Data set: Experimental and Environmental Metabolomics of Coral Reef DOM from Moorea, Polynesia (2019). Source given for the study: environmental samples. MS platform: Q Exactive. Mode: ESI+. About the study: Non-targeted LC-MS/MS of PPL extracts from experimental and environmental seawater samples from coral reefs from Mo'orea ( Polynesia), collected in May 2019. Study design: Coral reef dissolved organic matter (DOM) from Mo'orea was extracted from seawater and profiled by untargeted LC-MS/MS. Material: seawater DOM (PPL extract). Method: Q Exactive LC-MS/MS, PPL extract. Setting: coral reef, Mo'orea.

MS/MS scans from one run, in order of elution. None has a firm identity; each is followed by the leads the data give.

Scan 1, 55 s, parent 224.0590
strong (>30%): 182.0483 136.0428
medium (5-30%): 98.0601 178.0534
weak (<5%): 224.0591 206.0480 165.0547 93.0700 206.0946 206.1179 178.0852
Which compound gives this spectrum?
Likely N-acetyl-methionine sulfone, CC(=O)NC(CCS(C)(=O)=O)C(=O)O (C7H13NO5S, [M+H]+).
Possible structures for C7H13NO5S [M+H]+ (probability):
N-acetyl-methionine sulfone, CC(=O)NC(CCS(C)(=O)=O)C(=O)O 70%
none of these 30%
Peaks:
m/z 224.0591 C7H14NO5S+ (precursor)
m/z 182.0483 C5H12NO4S+ loss of C2H2O
m/z 178.0534 C6H12NO3S+ loss of CH2O2
m/z 136.0428 C4H10NO2S+ loss of C3H4O3
m/z 98.0601 C5H8NO+

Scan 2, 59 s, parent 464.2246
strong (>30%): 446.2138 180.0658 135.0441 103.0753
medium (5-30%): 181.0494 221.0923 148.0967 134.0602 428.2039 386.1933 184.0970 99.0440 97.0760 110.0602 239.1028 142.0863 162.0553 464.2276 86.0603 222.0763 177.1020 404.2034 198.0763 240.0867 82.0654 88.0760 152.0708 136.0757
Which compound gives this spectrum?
Precursor loses H2O to 446.2138, 2 H2O to 428.2039. Low-mass fragments fit 152.0708 C8H10NO2+, 148.0967 C6H14NO3+, 142.0863 C7H12NO2+, 136.0757 C8H10NO+, 110.0602 C6H8NO+, 103.0753 C5H11O2+, 99.0440 C5H7O2+, 97.0760 C5H9N2+, 88.0760 C4H10NO+, 86.0603 C4H8NO+, 82.0654 C5H8N+.

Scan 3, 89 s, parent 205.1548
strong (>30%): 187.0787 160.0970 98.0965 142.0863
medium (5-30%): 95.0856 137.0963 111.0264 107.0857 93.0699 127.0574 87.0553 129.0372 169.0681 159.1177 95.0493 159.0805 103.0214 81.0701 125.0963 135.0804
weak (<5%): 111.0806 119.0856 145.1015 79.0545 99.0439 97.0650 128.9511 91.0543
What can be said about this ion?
Composition C9H21N2O3+; not identified further.
Peaks:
m/z 160.0970 C7H14NO3+ loss of C2H7N
m/z 142.0863 C7H12NO2+ loss of C2H9NO
m/z 125.0963 C8H13O+ loss of CH8N2O2
m/z 111.0806 C7H11O+ loss of C2H10N2O2
m/z 107.0857 C8H11+ loss of CH10N2O3
m/z 99.0439 C5H7O2+
m/z 98.0965 C6H12N+
m/z 95.0856 C7H11+
m/z 95.0493 C6H7O+
m/z 93.0699 C7H9+
m/z 87.0553 C3H7N2O+
m/z 81.0701 C6H9+
m/z 79.0545 C6H7+

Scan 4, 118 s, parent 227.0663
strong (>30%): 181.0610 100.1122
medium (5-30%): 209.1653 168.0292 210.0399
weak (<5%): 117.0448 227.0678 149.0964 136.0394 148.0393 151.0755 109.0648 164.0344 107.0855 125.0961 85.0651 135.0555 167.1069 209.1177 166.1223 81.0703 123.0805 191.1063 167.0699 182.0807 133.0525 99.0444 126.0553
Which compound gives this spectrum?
[M+H]+ of C9H10N2O5; a weak lead is 3-nitro-l-tyrosine, NC(Cc1ccc(O)c([N+](=O)[O-])c1)C(=O)O or something close to it.
Possible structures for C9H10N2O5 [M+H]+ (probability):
3-nitro-l-tyrosine, NC(Cc1ccc(O)c([N+](=O)[O-])c1)C(=O)O 32%
none of these 68%
Peaks:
m/z 227.0678 C9H11N2O5+ (precursor)
m/z 210.0399 C9H8NO5+ loss of NH3
m/z 181.0610 C8H9N2O3+ loss of CH2O2
m/z 168.0292 C7H6NO4+ loss of C2H5NO
m/z 117.0448 C7H5N2+

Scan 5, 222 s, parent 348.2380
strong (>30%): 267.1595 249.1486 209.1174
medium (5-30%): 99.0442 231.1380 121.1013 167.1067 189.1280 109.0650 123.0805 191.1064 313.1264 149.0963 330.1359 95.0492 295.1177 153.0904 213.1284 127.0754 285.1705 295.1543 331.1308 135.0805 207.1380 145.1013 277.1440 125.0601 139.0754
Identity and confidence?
Tentative composition C17H34NO6+.
Peaks:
m/z 285.1705 C15H25O5+ loss of C2H9NO
m/z 267.1595 C15H23O4+ loss of C2H11NO2
m/z 249.1486 C15H21O3+ loss of C2H13NO3
m/z 231.1380 C15H19O2+
m/z 191.1064 C12H15O2+
m/z 189.1280 C13H17O+
m/z 167.1067 C10H15O2+
m/z 153.0904 C9H13O2+
m/z 149.0963 C10H13O+
m/z 145.1013 C11H13+
m/z 139.0754 C8H11O2+
m/z 135.0805 C9H11O+
m/z 127.0754 C7H11O2+
m/z 125.0601 C7H9O2+
m/z 109.0650 C7H9O+
m/z 99.0442 C5H7O2+
m/z 95.0492 C6H7O+

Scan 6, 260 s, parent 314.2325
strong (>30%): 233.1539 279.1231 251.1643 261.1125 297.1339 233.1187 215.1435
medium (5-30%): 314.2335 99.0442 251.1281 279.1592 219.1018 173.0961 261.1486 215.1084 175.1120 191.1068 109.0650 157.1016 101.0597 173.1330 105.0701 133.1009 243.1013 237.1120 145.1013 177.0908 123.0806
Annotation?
Tentative composition C17H32NO4+.

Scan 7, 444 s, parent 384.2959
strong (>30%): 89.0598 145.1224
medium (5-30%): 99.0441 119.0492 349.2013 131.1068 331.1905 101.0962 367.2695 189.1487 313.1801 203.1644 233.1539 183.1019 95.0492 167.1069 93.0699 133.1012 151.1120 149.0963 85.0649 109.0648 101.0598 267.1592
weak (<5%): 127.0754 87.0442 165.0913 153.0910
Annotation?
Tentative composition C18H42NO7+.
Peaks:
m/z 367.2695 C18H39O7+ loss of NH3
m/z 203.1644 C11H23O3+
m/z 189.1487 C10H21O3+
m/z 183.1019 C10H15O3+
m/z 167.1069 C10H15O2+
m/z 165.0913 C10H13O2+
m/z 153.0910 C9H13O2+
m/z 151.1120 C10H15O+
m/z 149.0963 C10H13O+
m/z 145.1224 C8H17O2+
m/z 131.1068 C7H15O2+
m/z 127.0754 C7H11O2+
m/z 119.0492 C8H7O+
m/z 109.0648 C7H9O+
m/z 101.0962 C6H13O+
m/z 101.0598 C5H9O2+
m/z 99.0441 C5H7O2+
m/z 95.0492 C6H7O+
m/z 93.0699 C7H9+
m/z 89.0598 C4H9O2+
m/z 87.0442 C4H7O2+
m/z 85.0649 C5H9O+

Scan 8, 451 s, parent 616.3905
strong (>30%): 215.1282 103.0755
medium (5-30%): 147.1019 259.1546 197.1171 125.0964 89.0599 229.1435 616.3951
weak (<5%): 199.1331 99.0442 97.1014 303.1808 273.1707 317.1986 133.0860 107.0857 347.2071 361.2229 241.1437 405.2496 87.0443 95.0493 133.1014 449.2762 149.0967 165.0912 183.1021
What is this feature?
Tentative composition C28H58NO13+. This spectrum alone may not be enough to confirm it.
Peaks:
m/z 616.3951 C28H58NO13+ (precursor)
m/z 303.1808 C15H27O6+
m/z 273.1707 C14H25O5+
m/z 259.1546 C13H23O5+
m/z 229.1435 C12H21O4+
m/z 215.1282 C11H19O4+
m/z 199.1331 C11H19O3+
m/z 197.1171 C11H17O3+
m/z 147.1019 C7H15O3+
m/z 125.0964 C8H13O+
m/z 103.0755 C5H11O2+
m/z 99.0442 C5H7O2+
m/z 97.1014 C7H13+
m/z 89.0599 C4H9O2+
